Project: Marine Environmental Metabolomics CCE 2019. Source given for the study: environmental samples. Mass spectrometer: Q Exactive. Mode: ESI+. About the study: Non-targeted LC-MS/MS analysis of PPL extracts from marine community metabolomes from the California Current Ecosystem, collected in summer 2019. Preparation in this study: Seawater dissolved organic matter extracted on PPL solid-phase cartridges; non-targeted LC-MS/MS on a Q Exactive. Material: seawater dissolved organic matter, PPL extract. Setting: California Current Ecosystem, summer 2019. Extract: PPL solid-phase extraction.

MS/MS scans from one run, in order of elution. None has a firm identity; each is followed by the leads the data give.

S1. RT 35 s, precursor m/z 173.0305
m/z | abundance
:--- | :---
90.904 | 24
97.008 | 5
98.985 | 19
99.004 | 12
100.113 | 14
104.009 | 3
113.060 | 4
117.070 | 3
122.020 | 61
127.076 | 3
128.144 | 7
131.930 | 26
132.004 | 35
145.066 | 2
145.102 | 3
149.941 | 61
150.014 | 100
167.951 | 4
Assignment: Unassigned.

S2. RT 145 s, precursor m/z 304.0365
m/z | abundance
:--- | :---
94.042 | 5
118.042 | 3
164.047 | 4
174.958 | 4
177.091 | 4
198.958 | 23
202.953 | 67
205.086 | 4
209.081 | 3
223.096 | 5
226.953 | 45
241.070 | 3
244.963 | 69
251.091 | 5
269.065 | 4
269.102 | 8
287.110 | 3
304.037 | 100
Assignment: Losses from the precursor: C3H9N to 244.963.

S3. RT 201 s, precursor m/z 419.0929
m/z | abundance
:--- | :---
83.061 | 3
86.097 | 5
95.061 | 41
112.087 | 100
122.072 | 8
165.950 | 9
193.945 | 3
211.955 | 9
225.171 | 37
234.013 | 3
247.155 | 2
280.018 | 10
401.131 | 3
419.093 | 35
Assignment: By mass alone: 122.072 C6H8N3+, 112.087 C5H10N3+, 95.061 C5H7N2+.

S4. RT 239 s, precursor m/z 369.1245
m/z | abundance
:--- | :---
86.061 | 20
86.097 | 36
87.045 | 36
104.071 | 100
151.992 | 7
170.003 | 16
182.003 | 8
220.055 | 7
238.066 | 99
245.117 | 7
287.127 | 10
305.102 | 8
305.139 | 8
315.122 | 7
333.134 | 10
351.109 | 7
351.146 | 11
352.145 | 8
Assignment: By mass alone: 104.071 C4H10NO2+, 87.045 C4H7O2+, 86.097 C5H12N+, 86.061 C4H8NO+. Commonly read as 86.097 (leucine or isoleucine immonium), though other structures fit.

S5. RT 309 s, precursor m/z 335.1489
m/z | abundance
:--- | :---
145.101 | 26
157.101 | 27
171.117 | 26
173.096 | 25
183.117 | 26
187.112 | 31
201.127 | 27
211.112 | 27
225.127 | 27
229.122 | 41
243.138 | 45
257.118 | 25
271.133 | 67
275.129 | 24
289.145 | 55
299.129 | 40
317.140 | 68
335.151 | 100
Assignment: C18H23O6+; most likely C18H22O6 as [M+H]+. No structure assigned.
Assigned peaks: 171.117 C13H15+ | 183.117 C14H15+ | 187.112 C13H15O+ | 201.127 C14H17O+ | 211.112 C15H15O+ | 225.127 C16H17O+ | 229.122 C15H17O2+ | 257.118 C16H17O3+ (loss of C2H6O3) | 271.133 C17H19O3+ (loss of CH2O2 + H2O) | 275.129 C16H19O4+ (loss of C2H4O2) | 289.145 C17H21O4+ (loss of CH2O2) | 299.129 C18H19O4+ (loss of 2 H2O) | 335.151 precursor

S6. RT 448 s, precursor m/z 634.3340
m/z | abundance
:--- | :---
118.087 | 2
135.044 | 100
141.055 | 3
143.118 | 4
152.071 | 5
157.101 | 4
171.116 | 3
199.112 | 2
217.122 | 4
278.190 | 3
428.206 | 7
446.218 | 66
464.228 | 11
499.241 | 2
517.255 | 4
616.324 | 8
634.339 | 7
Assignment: By mass alone: 152.071 C8H10NO2+. Formula candidates: C32H48N3O10+ (97% of fragment height).

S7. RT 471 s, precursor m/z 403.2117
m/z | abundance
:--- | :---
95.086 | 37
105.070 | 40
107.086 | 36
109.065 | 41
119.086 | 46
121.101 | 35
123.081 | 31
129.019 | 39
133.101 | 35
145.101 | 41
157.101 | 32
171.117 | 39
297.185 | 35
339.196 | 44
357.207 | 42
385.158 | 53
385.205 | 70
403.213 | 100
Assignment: Ion formula C23H31O6+; adduct and structure open.
Assigned peaks: 95.086 C7H11+ | 105.070 C8H9+ | 107.086 C8H11+ | 109.065 C7H9O+ | 119.086 C9H11+ | 121.101 C9H13+ | 123.081 C8H11O+ | 129.019 C5H5O4+ | 171.117 C13H15+ | 297.185 C20H25O2+ | 339.196 C22H27O3+ (loss of CH2O2 + H2O) | 357.207 C22H29O4+ (loss of CH2O2) | 403.213 precursor

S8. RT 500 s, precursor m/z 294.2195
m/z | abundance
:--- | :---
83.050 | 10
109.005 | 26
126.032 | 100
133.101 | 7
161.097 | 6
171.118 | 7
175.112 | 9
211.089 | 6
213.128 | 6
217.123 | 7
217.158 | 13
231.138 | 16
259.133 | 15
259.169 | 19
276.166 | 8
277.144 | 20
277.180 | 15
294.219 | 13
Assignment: By mass alone: 171.118 C13H15+, 83.050 C5H7O+.

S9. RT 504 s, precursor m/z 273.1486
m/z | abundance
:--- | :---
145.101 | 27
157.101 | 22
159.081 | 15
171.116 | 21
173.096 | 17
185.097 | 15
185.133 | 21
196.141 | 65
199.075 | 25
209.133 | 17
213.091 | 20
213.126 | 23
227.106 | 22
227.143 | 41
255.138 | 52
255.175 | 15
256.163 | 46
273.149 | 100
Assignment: Ion formula C17H21O3+; adduct and structure open. May be an in-source fragment.
Assigned peaks: 159.081 C11H11O+ | 171.116 C13H15+ | 185.097 C13H13O+ (loss of C4H8O2) | 185.133 C14H17+ (loss of C3H4O3) | 199.075 C13H11O2+ (loss of C4H10O) | 209.133 C16H17+ (loss of CH2O2 + H2O) | 213.091 C14H13O2+ (loss of C3H8O) | 227.106 C15H15O2+ (loss of C2H6O) | 227.143 C16H19O+ (loss of CH2O2) | 255.138 C17H19O2+ (loss of H2O) | 273.149 precursor

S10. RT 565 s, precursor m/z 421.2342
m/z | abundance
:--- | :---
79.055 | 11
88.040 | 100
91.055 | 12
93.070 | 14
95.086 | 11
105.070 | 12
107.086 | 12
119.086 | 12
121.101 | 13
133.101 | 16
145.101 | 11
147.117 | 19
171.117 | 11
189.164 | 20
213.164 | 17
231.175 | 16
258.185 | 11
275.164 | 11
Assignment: By mass alone: 171.117 C13H15+, 147.117 C11H15+, 121.101 C9H13+, 119.086 C9H11+, 107.086 C8H11+, 105.070 C8H9+, 95.086 C7H11+, 93.070 C7H9+, 91.055 C7H7+, 88.040 C3H6NO2+, 79.055 C6H7+. Formula candidates: C22H33N2O6+ (96% of fragment height).

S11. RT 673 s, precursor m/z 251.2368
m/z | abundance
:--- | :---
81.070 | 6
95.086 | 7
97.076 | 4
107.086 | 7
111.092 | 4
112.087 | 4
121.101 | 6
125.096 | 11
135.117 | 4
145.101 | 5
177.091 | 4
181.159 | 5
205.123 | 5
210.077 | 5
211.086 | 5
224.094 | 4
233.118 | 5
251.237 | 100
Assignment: Tentative composition C17H31O+.
